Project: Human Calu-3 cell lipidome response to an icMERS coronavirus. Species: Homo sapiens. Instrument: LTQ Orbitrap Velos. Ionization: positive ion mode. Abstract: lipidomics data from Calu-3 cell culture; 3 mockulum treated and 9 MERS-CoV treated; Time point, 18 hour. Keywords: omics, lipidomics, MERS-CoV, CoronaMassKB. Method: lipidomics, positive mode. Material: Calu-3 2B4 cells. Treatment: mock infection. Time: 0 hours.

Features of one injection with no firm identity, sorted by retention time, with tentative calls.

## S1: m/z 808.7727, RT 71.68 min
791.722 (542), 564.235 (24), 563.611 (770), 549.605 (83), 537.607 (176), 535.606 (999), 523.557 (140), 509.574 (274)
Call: Ion formula probably C51H102NO5+. This scan alone may not settle the call.
Peak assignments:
- 563.611 C39H79O+

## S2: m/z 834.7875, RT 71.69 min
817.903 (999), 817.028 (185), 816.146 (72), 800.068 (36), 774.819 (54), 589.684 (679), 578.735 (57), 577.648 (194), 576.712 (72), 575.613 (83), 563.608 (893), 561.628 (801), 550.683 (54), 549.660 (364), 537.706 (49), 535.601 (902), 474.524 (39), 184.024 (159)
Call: Ion formula probably C53H104NO5+.

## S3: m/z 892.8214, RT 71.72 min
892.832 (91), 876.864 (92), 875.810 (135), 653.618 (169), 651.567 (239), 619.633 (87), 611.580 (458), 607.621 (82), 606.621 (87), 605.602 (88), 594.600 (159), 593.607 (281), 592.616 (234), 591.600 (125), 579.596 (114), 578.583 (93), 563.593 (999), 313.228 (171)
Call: Ion formula C56H108NO6+; adduct and structure open. The selected precursor is its M+2 isotope peak.

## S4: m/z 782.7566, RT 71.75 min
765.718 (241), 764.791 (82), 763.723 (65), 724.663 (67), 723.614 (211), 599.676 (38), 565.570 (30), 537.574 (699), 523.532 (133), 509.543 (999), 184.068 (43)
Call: Ion formula probably C49H100NO5+. This scan alone may not settle the call.

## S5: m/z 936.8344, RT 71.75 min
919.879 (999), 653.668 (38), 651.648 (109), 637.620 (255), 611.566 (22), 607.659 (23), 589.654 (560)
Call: Ion formula probably C61H110NO5+. This scan alone may not settle the call.

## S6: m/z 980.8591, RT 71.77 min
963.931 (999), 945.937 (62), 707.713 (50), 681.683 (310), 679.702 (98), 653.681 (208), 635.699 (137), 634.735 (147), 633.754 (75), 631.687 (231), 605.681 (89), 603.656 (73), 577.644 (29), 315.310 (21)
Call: Ion formula probably C63H114NO6+. This scan alone may not settle the call.

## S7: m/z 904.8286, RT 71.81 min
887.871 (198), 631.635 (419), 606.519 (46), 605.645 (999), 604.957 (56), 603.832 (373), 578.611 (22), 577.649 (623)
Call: Ion formula C57H110NO6+; adduct and structure open. This scan alone may not settle the call.

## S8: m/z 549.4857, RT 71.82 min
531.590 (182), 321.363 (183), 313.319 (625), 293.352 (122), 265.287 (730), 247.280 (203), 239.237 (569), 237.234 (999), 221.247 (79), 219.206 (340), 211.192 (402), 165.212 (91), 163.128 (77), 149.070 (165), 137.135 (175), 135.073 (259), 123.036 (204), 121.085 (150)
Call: Ion formula C35H65O4+; adduct and structure open. This scan alone may not settle the call.

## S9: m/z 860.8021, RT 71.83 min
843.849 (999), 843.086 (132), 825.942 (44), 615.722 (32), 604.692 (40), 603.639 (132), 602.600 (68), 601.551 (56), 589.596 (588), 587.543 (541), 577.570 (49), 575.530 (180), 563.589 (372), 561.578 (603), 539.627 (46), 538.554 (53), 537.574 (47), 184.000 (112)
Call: Ion formula probably C55H106NO5+. This scan alone may not settle the call.

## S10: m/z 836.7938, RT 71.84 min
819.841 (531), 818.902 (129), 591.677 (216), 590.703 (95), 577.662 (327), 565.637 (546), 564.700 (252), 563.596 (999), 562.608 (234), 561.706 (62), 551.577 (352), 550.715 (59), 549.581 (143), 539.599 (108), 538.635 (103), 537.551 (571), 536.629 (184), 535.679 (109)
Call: Ion formula probably C53H104NO5+. The selected precursor is its M+2 isotope peak.

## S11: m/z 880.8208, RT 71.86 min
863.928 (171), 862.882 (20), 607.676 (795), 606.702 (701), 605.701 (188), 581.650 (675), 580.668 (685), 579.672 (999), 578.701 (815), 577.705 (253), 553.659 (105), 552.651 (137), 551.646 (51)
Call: Ion formula probably C55H108NO6+. The selected precursor is its M+2 isotope peak.

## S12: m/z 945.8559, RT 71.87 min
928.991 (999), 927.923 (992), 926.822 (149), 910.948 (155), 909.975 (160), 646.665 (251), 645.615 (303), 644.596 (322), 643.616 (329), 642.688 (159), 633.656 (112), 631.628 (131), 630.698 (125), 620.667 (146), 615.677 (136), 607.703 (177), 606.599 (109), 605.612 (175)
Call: Ion formula probably C59H113N2O6+. Another ion of the same compound would help confirm this.

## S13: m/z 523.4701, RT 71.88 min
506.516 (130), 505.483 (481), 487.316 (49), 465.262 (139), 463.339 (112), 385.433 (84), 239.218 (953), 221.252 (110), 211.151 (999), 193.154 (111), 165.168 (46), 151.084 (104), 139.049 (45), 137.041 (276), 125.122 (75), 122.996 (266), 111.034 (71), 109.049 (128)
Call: Ion formula C33H63O4+; adduct and structure open. This scan alone may not settle the call.

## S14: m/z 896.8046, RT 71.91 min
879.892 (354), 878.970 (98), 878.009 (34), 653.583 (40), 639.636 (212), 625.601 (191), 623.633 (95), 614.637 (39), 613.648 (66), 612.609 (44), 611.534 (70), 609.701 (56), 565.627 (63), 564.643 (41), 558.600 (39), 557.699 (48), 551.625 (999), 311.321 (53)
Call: Ion formula probably C58H106NO5+. This scan alone may not settle the call.

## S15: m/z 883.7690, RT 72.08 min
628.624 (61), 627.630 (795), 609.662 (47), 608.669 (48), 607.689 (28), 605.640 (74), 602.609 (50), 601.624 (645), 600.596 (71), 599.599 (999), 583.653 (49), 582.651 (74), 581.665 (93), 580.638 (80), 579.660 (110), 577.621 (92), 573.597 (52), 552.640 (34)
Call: Likely formula C55H104O6 ([M+Na]+, ion C55H104NaO6+). Class: Glycerolipids. This scan alone may not settle the call.
Peak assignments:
- 599.599 C38H79O4+
- 601.624 C40H82NaO+
- 627.630 C40H83O4+

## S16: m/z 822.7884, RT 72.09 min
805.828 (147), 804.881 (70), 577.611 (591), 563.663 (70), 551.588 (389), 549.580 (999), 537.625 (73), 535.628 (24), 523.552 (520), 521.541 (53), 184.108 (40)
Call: Ion formula probably C52H104NO5+. This scan alone may not settle the call.

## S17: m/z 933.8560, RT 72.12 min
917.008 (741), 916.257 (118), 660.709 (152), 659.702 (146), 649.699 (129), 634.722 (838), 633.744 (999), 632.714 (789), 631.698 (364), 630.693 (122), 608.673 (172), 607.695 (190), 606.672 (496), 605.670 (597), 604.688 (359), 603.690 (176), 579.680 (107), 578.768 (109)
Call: Ion formula probably C58H113N2O6+. Another ion of the same compound would help confirm this.

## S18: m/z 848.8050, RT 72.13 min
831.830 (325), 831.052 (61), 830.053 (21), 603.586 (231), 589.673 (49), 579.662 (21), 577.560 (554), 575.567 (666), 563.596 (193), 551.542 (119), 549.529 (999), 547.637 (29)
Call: Ion formula probably C54H106NO5+.

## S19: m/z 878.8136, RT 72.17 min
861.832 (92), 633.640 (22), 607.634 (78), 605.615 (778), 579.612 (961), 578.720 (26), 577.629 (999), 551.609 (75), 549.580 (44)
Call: Ion formula probably C55H108NO6+.

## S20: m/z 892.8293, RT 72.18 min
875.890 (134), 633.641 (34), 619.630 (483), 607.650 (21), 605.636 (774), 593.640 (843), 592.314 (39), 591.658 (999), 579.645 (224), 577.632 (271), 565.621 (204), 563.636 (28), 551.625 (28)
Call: Ion formula probably C56H110NO6+.

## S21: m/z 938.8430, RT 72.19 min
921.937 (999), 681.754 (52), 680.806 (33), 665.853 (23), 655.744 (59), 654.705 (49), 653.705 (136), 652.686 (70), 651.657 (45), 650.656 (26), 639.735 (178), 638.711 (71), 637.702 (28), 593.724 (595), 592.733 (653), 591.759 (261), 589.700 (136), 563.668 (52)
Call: Ion formula probably C61H110NO5+. The selected precursor is its M+2 isotope peak.

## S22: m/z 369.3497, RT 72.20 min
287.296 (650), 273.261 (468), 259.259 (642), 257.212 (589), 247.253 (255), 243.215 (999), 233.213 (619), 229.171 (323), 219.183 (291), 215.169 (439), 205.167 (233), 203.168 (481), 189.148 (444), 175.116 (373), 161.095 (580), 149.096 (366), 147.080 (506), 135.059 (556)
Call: Ion formula C27H45+; adduct and structure open. This scan alone may not settle the call. Much of the strong signal is not assigned to this ion.

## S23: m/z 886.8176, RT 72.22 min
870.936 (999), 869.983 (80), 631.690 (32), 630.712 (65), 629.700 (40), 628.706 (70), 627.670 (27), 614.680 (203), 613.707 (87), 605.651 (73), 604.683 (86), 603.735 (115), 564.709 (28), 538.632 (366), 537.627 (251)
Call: Ion formula probably C57H108NO5+. This scan alone may not settle the call. Much of the strong signal is not assigned to this ion.

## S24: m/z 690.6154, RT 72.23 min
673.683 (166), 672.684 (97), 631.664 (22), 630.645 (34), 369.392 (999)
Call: Ion formula probably C47H80NO2+. This scan alone may not settle the call. Much of the strong signal is not assigned to this ion.

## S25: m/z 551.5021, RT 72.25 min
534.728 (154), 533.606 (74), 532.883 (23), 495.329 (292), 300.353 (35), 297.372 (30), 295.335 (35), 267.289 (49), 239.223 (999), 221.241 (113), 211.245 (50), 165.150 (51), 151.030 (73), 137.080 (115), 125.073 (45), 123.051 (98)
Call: Ion formula C35H67O4+; adduct and structure open. This scan alone may not settle the call.
